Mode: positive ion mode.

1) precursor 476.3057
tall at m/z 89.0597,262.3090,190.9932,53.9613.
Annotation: Tentatively decaethylene glycol, OCCOCCOCCOCCOCCOCCOCCOCCOCCOCCO (C20H42O11, [M+NH4]+). RT = 1.9 min Collision energy 50.

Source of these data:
Instrument: Thermo Orbitrap Exploris 240
Run type: pooled QC
Sample: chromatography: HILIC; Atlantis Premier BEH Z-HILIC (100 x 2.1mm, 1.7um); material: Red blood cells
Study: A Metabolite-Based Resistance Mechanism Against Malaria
